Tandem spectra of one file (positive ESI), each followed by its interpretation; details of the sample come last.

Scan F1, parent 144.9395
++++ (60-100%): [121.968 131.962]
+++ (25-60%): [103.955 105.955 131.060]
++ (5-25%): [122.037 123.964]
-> Reads as inorganic or metal-containing ion. Confidence 0.80. Eluted at 481 s.

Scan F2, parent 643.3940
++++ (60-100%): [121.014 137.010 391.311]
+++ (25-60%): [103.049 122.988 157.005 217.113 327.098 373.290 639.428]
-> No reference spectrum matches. No formula scored well. Low-mass fragments fit 103.049 C3H7N2O2+. Eluted at 429 s.

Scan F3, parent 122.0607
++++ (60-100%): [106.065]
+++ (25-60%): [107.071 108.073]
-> Ion formula probably C7H8NO+. A better scan would help confirm this. Eluted at 462 s.

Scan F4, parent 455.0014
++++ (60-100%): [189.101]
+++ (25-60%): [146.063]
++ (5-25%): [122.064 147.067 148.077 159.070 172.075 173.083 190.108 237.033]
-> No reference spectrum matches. No formula scored well. Eluted at 263 s.

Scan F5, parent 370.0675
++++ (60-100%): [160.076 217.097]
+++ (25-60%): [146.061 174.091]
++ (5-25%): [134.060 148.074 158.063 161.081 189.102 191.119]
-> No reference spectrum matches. Tentative formulas, best first: C12H17N3NaO7S+ (score 0.09, explains 100%). Eluted at 209 s.

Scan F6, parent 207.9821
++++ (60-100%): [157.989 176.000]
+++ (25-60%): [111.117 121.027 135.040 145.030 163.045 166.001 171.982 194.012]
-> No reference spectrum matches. No formula scored well. Eluted at 249 s.

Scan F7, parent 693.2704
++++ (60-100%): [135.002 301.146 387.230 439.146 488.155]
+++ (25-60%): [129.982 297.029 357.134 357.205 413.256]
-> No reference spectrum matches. No formula scored well. Eluted at 377 s.

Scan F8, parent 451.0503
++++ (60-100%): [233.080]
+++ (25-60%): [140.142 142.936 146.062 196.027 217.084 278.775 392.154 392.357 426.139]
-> Ion formula probably C17H22Cl3N4O2S+. Some main peaks are unassigned, so the spectrum may be mixed. Eluted at 224 s.

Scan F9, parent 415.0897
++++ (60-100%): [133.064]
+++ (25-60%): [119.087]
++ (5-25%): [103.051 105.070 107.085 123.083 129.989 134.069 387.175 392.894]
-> C14H14ClF6N6+; most likely C14H13ClF6N6 as [M+H]+. No structure assigned. A better scan would help confirm this. Confidence 0.72. Eluted at 334 s.
Structure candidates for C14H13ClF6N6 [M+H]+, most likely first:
- Vorasidenib, CC(Nc1nc(NC(C)C(F)(F)F)nc(-c2cccc(Cl)n2)n1)C(F)(F)F: 0.42
- not listed: 0.58
Peak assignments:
- 105.070: C8H9+
- 107.085: C8H11+
- 119.087: C9H11+

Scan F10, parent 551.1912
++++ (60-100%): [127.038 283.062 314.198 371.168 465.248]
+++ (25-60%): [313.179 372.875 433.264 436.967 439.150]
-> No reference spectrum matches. Tentative formulas, best first: C25H38NaO8P2+ (score 0.16, explains 60%). Eluted at 380 s.

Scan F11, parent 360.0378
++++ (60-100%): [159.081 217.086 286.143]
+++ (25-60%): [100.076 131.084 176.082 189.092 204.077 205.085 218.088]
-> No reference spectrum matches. No formula scored well. Eluted at 251 s.

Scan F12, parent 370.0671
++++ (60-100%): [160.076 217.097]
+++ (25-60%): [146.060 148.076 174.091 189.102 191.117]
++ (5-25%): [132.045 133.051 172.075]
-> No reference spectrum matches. Tentative formulas, best first: C14H16N3O7S+ (score 0.08, explains 100%). Eluted at 217 s.

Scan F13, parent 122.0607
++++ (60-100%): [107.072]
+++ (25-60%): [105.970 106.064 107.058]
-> Ion formula probably C7H8NO+. A better scan would help confirm this. Some main peaks are unassigned, so the spectrum may be mixed. Eluted at 463 s.

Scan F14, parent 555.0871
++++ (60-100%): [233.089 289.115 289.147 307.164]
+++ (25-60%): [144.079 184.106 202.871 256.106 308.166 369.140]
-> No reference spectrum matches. Tentative formulas, best first: C15H26N4NaO13P2+ (score 0.60, explains 83%). If right, neutral C15H26N4O13P2, [M+Na]+. Eluted at 346 s.

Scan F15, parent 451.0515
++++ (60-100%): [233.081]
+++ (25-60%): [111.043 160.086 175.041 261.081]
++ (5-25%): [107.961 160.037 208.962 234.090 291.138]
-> [M+H]+ of C17H21Cl3N4O2S, probably CCC(=O)NC(NC(=S)N1CC2CC(C1)c1cccc(=O)n1C2)C(Cl)(Cl)Cl. Confidence 0.71. Eluted at 231 s.
Structure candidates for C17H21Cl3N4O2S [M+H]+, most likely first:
- CCC(=O)NC(NC(=S)N1CC2CC(C1)c1cccc(=O)n1C2)C(Cl)(Cl)Cl: 0.71
- not listed: 0.29
Peak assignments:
- 160.086: C9H10N3+
- 208.962: C4H3Cl2N4O2+
- 234.090: C16H12NO+
- 291.138: C15H20ClN4+

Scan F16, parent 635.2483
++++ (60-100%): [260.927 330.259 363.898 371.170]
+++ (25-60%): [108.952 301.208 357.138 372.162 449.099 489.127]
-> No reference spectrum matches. No formula scored well. Eluted at 367 s.

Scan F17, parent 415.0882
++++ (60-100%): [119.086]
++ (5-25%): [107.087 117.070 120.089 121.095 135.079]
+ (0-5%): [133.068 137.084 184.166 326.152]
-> [M+H]+ of C14H13ClF6N6; best candidate, uncertain: Vorasidenib, CC(Nc1nc(NC(C)C(F)(F)F)nc(-c2cccc(Cl)n2)n1)C(F)(F)F. Confidence 0.58. Eluted at 319 s.
Structure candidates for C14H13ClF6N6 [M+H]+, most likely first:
- Vorasidenib, CC(Nc1nc(NC(C)C(F)(F)F)nc(-c2cccc(Cl)n2)n1)C(F)(F)F: 0.58
- not listed: 0.42
Peak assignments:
- 107.087: C8H11+
- 117.070: C9H9+
- 119.086: C9H11+

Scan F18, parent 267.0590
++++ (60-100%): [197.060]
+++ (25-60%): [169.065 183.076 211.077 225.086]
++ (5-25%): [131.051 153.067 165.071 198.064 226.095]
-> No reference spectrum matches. No formula scored well. Eluted at 331 s.

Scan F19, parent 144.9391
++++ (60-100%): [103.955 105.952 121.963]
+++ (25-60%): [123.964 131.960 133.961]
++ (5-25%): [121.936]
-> Reads as inorganic or metal-containing ion. Confidence 0.80. Eluted at 469 s.

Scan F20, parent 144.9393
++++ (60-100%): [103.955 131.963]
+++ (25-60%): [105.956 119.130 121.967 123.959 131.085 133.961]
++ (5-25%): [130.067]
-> Reads as inorganic or metal-containing ion. Confidence 0.80. Eluted at 490 s.

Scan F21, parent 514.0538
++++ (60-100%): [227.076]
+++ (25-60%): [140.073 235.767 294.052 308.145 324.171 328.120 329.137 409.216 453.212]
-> Ion formula probably C25H22BrKN3O2+. This ion alone may not settle the call. Eluted at 269 s.

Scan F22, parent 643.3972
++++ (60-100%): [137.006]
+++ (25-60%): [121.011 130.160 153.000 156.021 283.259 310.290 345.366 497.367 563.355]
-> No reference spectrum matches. No formula scored well. Low-mass fragments fit 130.160 C8H20N+. Eluted at 461 s.

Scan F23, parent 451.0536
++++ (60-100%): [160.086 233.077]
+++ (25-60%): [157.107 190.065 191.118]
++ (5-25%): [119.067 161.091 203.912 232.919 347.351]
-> [M+H]+ of C17H21Cl3N4O2S; best candidate, uncertain: CCC(=O)NC(NC(=S)N1CC2CC(C1)c1cccc(=O)n1C2)C(Cl)(Cl)Cl. A better scan would help confirm this. Confidence 0.64. Eluted at 233 s.
Structure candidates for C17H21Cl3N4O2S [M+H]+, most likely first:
- CCC(=O)NC(NC(=S)N1CC2CC(C1)c1cccc(=O)n1C2)C(Cl)(Cl)Cl: 0.64
- not listed: 0.36
Peak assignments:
- 157.107: C9H17S+
- 160.086: C9H10N3+

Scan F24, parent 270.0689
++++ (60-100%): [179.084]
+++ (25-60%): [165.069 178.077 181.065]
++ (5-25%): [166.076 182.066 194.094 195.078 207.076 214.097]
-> Ion formula probably C16H13ClNO+. Confidence 0.51. Eluted at 206 s.
Peak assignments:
- 165.069: C13H9+
- 179.084: C14H11+ (C2H2ClNO lost)
- 181.065: C13H9O+ (C3H4ClN lost)

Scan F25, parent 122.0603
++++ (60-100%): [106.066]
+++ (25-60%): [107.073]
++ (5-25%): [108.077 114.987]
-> Ion formula probably C7H8NO+. A better scan would help confirm this. Eluted at 480 s.

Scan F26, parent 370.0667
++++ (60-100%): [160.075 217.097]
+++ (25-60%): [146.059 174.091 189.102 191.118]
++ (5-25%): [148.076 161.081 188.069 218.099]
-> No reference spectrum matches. Tentative formulas, best first: C15H17FN3O3S2+ (score 0.83, explains 100%); C14H16N3O7S+ (score 0.09, explains 97%); C12H17N3NaO7S+ (score 0.08, explains 93%). If right, neutral C15H16FN3O3S2, [M+H]+. Eluted at 210 s.

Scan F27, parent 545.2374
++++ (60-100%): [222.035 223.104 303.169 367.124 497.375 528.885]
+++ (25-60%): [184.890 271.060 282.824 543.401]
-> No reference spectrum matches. Tentative formulas, best first: C33H34N2NaO4+ (score 0.19, explains 47%). Eluted at 418 s.

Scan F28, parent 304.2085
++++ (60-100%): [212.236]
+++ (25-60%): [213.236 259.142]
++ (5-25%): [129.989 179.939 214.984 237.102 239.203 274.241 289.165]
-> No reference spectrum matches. Tentative formulas, best first: C15H30NO5+ (score 0.14, explains 44%). Eluted at 486 s.

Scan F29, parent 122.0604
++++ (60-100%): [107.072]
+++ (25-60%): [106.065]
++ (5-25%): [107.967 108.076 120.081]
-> Ion formula probably C7H8NO+. A better scan would help confirm this. Some main peaks are unassigned, so the spectrum may be mixed. Eluted at 482 s.

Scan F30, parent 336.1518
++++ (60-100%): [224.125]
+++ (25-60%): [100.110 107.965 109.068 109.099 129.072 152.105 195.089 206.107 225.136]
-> Ion formula probably C16H22N3O5+. This spectrum alone may not be enough to confirm it. Eluted at 424 s.

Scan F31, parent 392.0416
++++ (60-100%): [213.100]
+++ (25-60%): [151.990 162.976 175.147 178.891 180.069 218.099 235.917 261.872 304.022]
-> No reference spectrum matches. Tentative formulas, best first: C17H19BrN3OS+ (score 0.41, explains 60%). Eluted at 210 s.

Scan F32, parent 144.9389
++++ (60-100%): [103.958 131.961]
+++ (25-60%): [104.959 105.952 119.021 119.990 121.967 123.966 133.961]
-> Reads as inorganic or metal-containing ion. A better scan would help confirm this. Confidence 0.78. Eluted at 487 s.

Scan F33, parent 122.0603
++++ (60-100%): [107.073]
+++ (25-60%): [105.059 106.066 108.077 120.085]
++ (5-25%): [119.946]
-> Ion formula probably C7H8NO+. A better scan would help confirm this. Some main peaks are unassigned, so the spectrum may be mixed. Eluted at 483 s.

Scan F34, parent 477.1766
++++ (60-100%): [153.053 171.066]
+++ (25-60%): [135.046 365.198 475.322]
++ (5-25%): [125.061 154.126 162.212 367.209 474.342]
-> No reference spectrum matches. No formula scored well. Eluted at 480 s.

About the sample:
Acquired on: maXis
Preparation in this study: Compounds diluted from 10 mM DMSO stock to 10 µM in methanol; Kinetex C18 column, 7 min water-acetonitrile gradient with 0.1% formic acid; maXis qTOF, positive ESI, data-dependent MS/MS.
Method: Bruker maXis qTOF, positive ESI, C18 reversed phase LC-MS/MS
Run type: standard
Project: NIH Natural Products Library
